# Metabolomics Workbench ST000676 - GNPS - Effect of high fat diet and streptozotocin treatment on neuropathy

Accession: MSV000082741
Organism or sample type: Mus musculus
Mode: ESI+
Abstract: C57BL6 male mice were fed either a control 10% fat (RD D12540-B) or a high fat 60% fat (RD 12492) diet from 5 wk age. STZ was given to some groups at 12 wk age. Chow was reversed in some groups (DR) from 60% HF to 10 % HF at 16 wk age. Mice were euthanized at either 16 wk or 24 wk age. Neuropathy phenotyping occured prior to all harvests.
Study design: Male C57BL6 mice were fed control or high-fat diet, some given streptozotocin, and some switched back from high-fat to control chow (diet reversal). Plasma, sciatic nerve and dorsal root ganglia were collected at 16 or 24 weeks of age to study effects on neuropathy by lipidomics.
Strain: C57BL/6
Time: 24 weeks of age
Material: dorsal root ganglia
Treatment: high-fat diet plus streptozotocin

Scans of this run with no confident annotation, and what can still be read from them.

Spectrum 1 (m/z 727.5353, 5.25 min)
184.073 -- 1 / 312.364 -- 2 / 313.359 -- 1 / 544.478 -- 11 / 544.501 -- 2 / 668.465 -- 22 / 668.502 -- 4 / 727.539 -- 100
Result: Ion C38H77N2NaO7P+, likely [M+Na]+ of C38H77N2O7P; structure open.
Peak formulas, by exact mass: 727.539 C38H77N2NaO7P+ (precursor); 668.465 C35H68NNaO7P+ loss of C3H9N; 312.364 C21H46N+

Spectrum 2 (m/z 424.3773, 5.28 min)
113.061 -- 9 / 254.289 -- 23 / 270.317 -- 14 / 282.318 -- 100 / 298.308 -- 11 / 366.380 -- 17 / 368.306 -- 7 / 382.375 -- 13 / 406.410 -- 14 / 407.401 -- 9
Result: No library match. Ranked ion formulas (unconfirmed): C26H50NO3+ (49% of fragment height). Small ions: 113.061 C6H9O2+.

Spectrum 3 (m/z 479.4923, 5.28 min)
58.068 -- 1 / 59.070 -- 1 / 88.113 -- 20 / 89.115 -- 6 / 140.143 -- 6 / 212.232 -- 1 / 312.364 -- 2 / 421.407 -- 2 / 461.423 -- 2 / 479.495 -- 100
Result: Best ion formula, uncertain: C31H63N2O+.
Peak formulas, by exact mass: 479.495 C31H63N2O+ (precursor); 312.364 C21H46N+; 140.143 C9H18N+; 88.113 C5H14N+

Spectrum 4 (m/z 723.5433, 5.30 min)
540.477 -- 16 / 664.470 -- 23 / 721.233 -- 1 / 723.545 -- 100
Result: Tentatively the lipid SM 34:2;O2 (C39H77N2O6P, [M+Na]+).
Peak formulas, by exact mass: 723.545 C39H77N2NaO6P+ (precursor); 664.470 C36H68NNaO6P+ loss of C3H9N

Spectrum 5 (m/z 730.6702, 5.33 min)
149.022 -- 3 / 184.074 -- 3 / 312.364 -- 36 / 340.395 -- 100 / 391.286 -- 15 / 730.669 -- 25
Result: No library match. Ranked ion formulas (unconfirmed): C47H88NO4+ (93% of fragment height). Assuming C47H88NO4+: fragment formulas: 391.286 C24H39O4+, 340.395 C23H50N+, 312.364 C21H46N+.

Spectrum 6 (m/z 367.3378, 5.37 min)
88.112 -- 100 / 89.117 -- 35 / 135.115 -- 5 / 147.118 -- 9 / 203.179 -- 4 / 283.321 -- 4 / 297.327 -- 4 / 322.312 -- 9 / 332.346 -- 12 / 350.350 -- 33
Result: Best ion formula, uncertain: C27H43+. Another ion of the same compound would help confirm this.

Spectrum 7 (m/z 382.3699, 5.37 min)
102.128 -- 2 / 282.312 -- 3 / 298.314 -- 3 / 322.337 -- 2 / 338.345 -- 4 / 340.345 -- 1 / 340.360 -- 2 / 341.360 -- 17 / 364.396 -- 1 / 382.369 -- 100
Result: Best ion formula, uncertain: C24H48NO2+. A better scan would help confirm this.

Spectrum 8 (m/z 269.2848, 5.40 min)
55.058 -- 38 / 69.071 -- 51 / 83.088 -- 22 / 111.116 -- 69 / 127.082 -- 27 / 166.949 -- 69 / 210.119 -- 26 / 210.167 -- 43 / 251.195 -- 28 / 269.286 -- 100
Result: Best ion formula, uncertain: C18H37O+.
